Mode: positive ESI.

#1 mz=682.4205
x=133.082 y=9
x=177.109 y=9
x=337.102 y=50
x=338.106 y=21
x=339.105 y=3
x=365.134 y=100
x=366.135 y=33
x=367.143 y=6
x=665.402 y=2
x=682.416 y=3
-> Best ion formula, uncertain: C29H64NO16+. This spectrum alone may not be enough to confirm it. Eluted at 3.5 min.

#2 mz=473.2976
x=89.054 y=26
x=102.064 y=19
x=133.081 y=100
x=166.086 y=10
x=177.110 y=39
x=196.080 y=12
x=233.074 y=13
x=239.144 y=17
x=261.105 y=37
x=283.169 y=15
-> Fragments with one fitting formula: 166.086 C9H12NO2+. Eluted at 4.3 min.

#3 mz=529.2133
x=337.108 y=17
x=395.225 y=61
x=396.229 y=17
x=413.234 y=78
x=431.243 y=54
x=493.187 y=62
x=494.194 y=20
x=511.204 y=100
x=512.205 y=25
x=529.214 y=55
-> Precursor loses H2O to 511.204. Eluted at 5.4 min.

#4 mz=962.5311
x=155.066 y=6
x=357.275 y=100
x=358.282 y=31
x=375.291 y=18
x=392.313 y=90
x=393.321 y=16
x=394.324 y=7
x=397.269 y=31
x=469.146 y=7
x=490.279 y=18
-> Best ion formula, uncertain: C48H84NO14S2+. This ion alone may not settle the call. Eluted at 5.4 min.

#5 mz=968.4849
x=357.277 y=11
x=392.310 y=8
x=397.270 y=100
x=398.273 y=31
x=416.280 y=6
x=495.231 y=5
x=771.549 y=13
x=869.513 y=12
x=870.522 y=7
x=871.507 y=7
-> Ion formula C48H80NaO14S2+; adduct and structure open. What was isolated is the M+1 isotope of that ion. Estimated probability 0.91. Eluted at 5.4 min.

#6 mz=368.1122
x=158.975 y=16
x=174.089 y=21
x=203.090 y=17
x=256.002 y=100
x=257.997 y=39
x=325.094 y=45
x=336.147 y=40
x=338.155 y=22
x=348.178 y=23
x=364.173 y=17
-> Unknown. Eluted at 5.7 min.

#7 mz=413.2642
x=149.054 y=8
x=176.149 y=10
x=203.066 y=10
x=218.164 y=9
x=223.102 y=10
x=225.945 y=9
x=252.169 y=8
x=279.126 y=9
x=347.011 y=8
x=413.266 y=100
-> Best ion formula, uncertain: C24H38NaO4+. A better scan would help confirm this. Eluted at 5.9 min.

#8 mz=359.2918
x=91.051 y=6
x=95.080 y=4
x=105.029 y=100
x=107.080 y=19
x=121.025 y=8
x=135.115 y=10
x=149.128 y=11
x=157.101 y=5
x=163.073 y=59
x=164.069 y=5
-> Best ion formula, uncertain: C24H39O2+. Much of the strong signal is not assigned to this ion. Eluted at 5.9 min.

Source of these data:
Organism or sample type: Homo sapiens
Instrument: maXis
Study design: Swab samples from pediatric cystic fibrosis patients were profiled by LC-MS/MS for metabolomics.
Method: maXis LC-MS/MS
Clinical group: pediatric cystic fibrosis
Study: Pediatric CF samples
Repository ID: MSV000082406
